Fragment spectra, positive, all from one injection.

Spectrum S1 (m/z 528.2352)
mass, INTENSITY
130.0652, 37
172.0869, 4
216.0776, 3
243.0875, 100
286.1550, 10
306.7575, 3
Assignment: Small ions: 130.0652 C9H8N+. Ranked ion formulas (unconfirmed): C28H38N3O3S2+ (score 0.11, explains 75%). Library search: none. Eluted at 252 s.

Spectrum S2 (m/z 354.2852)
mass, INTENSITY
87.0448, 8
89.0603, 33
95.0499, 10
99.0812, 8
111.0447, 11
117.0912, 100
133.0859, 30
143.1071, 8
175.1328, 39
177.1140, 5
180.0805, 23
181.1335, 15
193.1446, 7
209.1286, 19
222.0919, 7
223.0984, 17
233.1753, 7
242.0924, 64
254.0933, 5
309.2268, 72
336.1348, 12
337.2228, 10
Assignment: Losses from the precursor: C2H7N to 309.2268. Small ions: 143.1071 C8H15O2+, 133.0859 C6H13O3+, 117.0912 C6H13O2+, 111.0447 C6H7O2+, 95.0499 C6H7O+, 89.0603 C4H9O2+. Formula: undetermined. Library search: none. Eluted at 252 s.

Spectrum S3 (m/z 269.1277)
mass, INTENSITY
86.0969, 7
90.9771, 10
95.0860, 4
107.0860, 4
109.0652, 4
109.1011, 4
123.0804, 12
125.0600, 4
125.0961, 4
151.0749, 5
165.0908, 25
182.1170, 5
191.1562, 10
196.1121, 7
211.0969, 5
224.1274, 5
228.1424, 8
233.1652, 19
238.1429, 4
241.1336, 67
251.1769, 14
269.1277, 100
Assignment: Losses from the precursor: CO to 241.1336. Ranked ion formulas (unconfirmed): C16H17N2O2+ (score 0.53, explains 60%). The first would be C16H16N2O2 as [M+H]+. If C16H17N2O2+: peaks explained: 241.1336 C15H17N2O+, 196.1121 C14H14N+, 165.0908 C10H13O2+, 151.0749 C9H11O2+, 125.0961 C8H13O+, 125.0600 C7H9O2+, 123.0804 C8H11O+, 109.1011 C8H13+, 109.0652 C7H9O+, 107.0860 C8H11+, 95.0860 C7H11+. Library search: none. Eluted at 252 s.

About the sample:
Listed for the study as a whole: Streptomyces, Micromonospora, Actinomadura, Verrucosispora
MS platform: Q Exactive
Extract: ethyl acetate
Strain: PTE-039
Medium: medium A1
Time: 7 days
Material: bacterial culture crude extract
Method: Q Exactive, C18, positive mode
Dataset: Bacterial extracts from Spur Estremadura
